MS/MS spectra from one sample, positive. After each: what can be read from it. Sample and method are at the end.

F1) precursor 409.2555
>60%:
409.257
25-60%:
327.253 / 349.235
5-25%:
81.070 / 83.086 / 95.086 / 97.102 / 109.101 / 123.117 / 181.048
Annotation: Ion C21H38NaO6+, likely [M+Na]+ of C21H38O6; structure open. Observed at 14.2 min.
Peak assignments: m/z 81.070 C6H9+ | m/z 83.086 C6H11+ | m/z 95.086 C7H11+ | m/z 97.102 C7H13+ | m/z 109.101 C8H13+ | m/z 123.117 C9H15+ | m/z 181.048 C7H10NaO4+ | m/z 327.253 C19H35O4+ (C2H3NaO2 lost) | m/z 349.235 C19H34NaO4+ (C2H4O2 lost) | m/z 409.257 C21H38NaO6+ precursor

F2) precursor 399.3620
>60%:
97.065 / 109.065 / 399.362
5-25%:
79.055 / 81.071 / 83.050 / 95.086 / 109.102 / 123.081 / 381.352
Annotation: [M+H]+ of C28H46O; best candidate, uncertain: campest-4-en-3-one, CC(C)C(C)CCC(C)C1CCC2C3CCC4=CC(=O)CCC4(C)C3CCC12C. Likely class: Steroids and steroid derivatives. Observed at 14.2 min.
Peak assignments: m/z 79.055 C6H7+ | m/z 81.071 C6H9+ | m/z 83.050 C5H7O+ | m/z 95.086 C7H11+ | m/z 97.065 C6H9O+ | m/z 109.065 C7H9O+ | m/z 109.102 C8H13+ | m/z 123.081 C8H11O+ | m/z 381.352 C28H45+ (H2O lost) | m/z 399.362 C28H47O+ precursor
Ranked candidates for C28H46O [M+H]+: campest-4-en-3-one, CC(C)C(C)CCC(C)C1CCC2C3CCC4=CC(=O)CCC4(C)C3CCC12C (0.70) | CCC(C)CCCC(C)C1CCC2C3CCC4=CC(=O)CCC4(C)C3CCC12C (0.03) | not listed (0.27)

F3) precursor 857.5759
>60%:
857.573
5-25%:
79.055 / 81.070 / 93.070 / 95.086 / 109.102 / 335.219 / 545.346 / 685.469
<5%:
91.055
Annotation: Fragments with one fitting formula: 109.102 C8H13+, 95.086 C7H11+, 93.070 C7H9+, 91.055 C7H7+, 81.070 C6H9+, 79.055 C6H7+. Commonly read as 91.055 (benzyl or tropylium), though other structures fit. Observed at 14.1 min.

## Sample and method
Source: Streptomyces clavuligerus
Mass spectrometer: Q Exactive
Sample metadata: extract: methanol; genotype: nocE overexpression
Project: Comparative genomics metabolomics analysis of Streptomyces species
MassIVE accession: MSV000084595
